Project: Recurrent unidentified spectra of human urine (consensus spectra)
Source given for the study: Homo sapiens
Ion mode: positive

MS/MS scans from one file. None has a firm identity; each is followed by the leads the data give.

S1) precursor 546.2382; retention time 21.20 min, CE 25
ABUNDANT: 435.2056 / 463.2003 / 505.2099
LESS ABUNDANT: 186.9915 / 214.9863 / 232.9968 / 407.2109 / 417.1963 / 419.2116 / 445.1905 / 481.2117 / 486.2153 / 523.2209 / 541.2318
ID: Formula candidates: C25H40NO10S+, score 0.12.

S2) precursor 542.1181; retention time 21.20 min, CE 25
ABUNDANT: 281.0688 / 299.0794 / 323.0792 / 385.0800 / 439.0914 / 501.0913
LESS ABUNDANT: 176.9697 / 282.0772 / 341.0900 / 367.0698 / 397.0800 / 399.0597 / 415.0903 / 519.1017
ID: Formula candidates: C19H28NO15S+, score 0.20.

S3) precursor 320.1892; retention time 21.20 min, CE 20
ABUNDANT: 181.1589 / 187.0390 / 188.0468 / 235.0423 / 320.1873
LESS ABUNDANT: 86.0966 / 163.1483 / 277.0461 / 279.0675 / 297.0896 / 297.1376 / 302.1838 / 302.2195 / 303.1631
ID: The ion is C15H30NO4S+. This scan alone may not settle the call.

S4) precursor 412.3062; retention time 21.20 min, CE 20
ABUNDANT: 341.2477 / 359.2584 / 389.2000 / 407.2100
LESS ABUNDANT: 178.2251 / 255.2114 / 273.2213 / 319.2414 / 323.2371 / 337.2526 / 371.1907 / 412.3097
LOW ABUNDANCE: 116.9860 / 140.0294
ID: Tentatively Norcholic acid, CC(CC(=O)O)C1CCC2C3C(O)CC4CC(O)CCC4(C)C3CC(O)C12C or a related isomer (C23H38O5, [M+NH4]+). Class: Steroids and steroid derivatives.
Peak assignments: 323.2371: C23H31O+; 341.2477: C23H33O2+; 359.2584: C23H35O3+; 412.3097: C23H42NO5+ (precursor)
Chance of each structure for C23H38O5 [M+NH4]+: Noravicholic acid, CC(CC(=O)O)C1C(O)CC2C3C(O)CC4CC(O)CCC4(C)C3CCC21C 0.09; Norcholic acid, CC(CC(=O)O)C1CCC2C3C(O)CC4CC(O)CCC4(C)C3CC(O)C12C 0.07; something else 0.84

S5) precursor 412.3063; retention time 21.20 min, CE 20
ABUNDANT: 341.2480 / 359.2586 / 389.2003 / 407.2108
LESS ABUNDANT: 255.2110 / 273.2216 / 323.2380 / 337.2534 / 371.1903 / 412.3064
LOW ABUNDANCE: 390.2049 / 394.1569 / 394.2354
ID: Tentatively Norcholic acid, CC(CC(=O)O)C1CCC2C3C(O)CC4CC(O)CCC4(C)C3CC(O)C12C or a related isomer (C23H38O5, [M+NH4]+). Class: Steroids and steroid derivatives.
Peak assignments: 323.2380: C23H31O+; 341.2480: C23H33O2+; 359.2586: C23H35O3+; 412.3064: C23H42NO5+ (precursor)
Chance of each structure for C23H38O5 [M+NH4]+: Noravicholic acid, CC(CC(=O)O)C1C(O)CC2C3C(O)CC4CC(O)CCC4(C)C3CCC21C 0.09; Norcholic acid, CC(CC(=O)O)C1CCC2C3C(O)CC4CC(O)CCC4(C)C3CC(O)C12C 0.07; something else 0.84

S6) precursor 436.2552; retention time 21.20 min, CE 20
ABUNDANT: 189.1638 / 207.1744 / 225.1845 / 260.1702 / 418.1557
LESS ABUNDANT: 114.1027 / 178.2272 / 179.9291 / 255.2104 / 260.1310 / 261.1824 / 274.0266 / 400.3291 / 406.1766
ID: The ion is C20H38NO9+. This scan alone may not settle the call.

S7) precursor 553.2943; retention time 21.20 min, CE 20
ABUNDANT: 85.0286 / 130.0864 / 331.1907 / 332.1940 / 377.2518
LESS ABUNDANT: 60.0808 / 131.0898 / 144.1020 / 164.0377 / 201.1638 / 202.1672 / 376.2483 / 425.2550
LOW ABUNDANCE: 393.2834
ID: Formula candidates: C28H45N2O7S+, score 0.35. Small ions: 144.1020 C7H14NO2+, 130.0864 C6H12NO2+, 85.0286 C4H5O2+, 60.0808 C3H10N+.

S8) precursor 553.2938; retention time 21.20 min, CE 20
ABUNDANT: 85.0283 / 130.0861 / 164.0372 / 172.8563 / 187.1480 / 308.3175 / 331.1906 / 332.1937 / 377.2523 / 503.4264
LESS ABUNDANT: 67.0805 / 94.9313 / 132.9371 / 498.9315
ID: Small ions: 130.0861 C6H12NO2+, 85.0283 C4H5O2+.

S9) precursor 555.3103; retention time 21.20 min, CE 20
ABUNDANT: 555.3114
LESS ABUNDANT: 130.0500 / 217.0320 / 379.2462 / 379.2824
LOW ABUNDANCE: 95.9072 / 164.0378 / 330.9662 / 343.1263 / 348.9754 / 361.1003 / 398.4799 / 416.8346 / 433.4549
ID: Small ions: 130.0500 C5H8NO3+.

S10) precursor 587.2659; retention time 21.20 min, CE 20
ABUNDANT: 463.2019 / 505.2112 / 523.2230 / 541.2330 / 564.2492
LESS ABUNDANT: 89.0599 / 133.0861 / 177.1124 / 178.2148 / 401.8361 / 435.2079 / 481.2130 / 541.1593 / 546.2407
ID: Small ions: 133.0861 C6H13O3+, 89.0599 C4H9O2+.

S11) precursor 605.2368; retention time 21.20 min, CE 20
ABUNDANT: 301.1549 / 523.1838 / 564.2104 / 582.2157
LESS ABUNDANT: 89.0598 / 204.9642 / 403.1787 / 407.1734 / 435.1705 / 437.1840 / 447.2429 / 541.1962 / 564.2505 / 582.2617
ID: Small ions: 89.0598 C4H9O2+.

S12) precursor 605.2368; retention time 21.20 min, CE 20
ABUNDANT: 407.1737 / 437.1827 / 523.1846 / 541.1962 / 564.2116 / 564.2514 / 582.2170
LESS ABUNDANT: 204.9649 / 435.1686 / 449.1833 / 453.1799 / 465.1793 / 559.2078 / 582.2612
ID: Best ion formula, uncertain: C33H34N4NaO6+.
Peak assignments: 407.1737: C25H24N2NaO2+; 435.1686: C26H24N2NaO3+; 437.1827: C23H25N4O5+; 453.1799: C26H26N2NaO4+; 465.1793: C27H26N2NaO4+; 523.1846: C29H28N2NaO6+; 559.2078: C32H30N3NaO5+•; 564.2116: C31H31N3NaO6+

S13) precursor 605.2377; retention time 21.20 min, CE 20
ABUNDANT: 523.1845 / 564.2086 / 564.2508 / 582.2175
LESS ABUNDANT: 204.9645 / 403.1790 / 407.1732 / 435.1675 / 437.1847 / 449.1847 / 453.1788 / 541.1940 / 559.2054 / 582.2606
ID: Best ion formula, uncertain: C33H34N4NaO6+.

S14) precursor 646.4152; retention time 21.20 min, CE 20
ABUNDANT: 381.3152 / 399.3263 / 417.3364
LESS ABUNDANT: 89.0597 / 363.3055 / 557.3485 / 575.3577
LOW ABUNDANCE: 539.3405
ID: Ion C33H60NO11+, likely [M+NH4]+ of C33H56O11; structure open.

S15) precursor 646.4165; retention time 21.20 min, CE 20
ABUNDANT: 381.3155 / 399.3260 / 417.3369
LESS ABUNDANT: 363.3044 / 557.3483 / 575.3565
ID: Ion C33H60NO11+, likely [M+NH4]+ of C33H56O11; structure open.

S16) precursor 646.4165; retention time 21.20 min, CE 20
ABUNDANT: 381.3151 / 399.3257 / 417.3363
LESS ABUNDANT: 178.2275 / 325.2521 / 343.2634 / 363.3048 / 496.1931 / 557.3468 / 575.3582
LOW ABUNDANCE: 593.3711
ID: Ion C33H60NO11+, likely [M+NH4]+ of C33H56O11; structure open.

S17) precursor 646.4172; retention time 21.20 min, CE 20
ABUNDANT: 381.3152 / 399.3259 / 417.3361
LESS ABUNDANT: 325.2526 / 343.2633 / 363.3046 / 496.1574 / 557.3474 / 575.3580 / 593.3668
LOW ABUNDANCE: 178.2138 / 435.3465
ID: Ion C33H60NO11+, likely [M+NH4]+ of C33H56O11; structure open.

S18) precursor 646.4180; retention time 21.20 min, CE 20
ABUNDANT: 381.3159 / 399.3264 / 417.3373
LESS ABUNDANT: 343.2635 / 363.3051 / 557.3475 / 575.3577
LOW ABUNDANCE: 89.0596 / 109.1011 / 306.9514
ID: Ion C33H60NO11+, likely [M+NH4]+ of C33H56O11; structure open.

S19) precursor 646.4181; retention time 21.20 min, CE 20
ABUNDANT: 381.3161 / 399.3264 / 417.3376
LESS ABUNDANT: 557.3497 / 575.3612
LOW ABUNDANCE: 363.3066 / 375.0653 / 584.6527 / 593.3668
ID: Ion C33H60NO11+, likely [M+NH4]+ of C33H56O11; structure open.

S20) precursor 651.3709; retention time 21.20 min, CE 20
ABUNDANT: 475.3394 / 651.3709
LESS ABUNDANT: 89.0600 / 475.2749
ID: Best ion formula, uncertain: C33H56NaO11+.
Peak assignments: 89.0600: C4H9O2+; 475.3394: C27H48NaO5+; 651.3709: C33H56NaO11+ (precursor)

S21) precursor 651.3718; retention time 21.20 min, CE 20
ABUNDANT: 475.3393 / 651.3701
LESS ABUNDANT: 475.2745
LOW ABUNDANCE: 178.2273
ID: Ion C33H56NaO11+, likely [M+Na]+ of C33H56O11; structure open. Class: Steroids and steroid derivatives. This scan alone may not settle the call.
Peak assignments: 475.3393: C27H48NaO5+; 651.3701: C33H56NaO11+ (precursor)
Chance of each structure for C33H56O11 [M+Na]+: CC(CC(CC(C)(C)O)OC1OC(C(=O)O)C(O)C(O)C1O)C1CCC2C3C(O)CC4CC(O)CCC4(C)C3CC(O)C12C 0.13; something else 0.87

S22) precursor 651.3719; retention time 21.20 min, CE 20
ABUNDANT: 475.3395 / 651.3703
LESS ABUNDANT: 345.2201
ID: Ion C33H56NaO11+, likely [M+Na]+ of C33H56O11; structure open. Class: Steroids and steroid derivatives. This scan alone may not settle the call.
Peak assignments: 475.3395: C27H48NaO5+; 651.3703: C33H56NaO11+ (precursor)
Chance of each structure for C33H56O11 [M+Na]+: CC(CC(CC(C)(C)O)OC1OC(C(=O)O)C(O)C(O)C1O)C1CCC2C3C(O)CC4CC(O)CCC4(C)C3CC(O)C12C 0.13; something else 0.87

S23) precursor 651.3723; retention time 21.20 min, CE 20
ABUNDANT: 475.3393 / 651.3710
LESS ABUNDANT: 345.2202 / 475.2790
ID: Best ion formula, uncertain: C33H56NaO11+.
Peak assignments: 475.3393: C27H48NaO5+; 651.3710: C33H56NaO11+ (precursor)

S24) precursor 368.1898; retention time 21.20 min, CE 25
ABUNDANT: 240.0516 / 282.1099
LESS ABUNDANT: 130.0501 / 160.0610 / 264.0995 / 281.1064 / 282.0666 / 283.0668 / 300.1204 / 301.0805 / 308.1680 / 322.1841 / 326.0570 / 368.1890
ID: The ion is C19H30NO4S+. This scan alone may not settle the call. Much of the strong signal is not assigned to this ion.

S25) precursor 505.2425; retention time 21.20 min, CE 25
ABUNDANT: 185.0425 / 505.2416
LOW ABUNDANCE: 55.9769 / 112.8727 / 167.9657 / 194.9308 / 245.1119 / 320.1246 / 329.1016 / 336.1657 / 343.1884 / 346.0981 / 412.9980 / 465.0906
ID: Best ion formula, uncertain: C27H37O9+. This scan alone may not settle the call.

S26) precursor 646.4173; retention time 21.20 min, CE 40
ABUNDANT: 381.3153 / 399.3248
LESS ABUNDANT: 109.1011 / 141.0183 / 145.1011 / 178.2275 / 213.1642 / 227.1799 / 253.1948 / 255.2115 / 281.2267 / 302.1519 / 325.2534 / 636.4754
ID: The ion is C33H60NO11+. This scan alone may not settle the call.

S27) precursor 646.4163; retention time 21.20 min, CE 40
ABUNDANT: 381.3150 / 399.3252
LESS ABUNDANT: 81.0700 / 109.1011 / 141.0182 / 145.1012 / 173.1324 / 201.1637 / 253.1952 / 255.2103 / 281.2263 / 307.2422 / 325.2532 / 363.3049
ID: Ion C33H60NO11+, likely [M+NH4]+ of C33H56O11; structure open.

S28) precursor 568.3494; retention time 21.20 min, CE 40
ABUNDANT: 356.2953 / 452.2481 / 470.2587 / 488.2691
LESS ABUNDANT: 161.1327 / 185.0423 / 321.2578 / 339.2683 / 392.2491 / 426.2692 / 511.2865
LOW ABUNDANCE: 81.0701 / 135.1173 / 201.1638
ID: The ion is C30H50NO9+. This scan alone may not settle the call. Much of the strong signal is not assigned to this ion.

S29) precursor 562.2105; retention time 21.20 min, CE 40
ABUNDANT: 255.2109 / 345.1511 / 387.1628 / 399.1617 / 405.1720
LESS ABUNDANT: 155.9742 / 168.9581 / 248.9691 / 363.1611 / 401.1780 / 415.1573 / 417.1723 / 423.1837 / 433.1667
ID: No annotation.
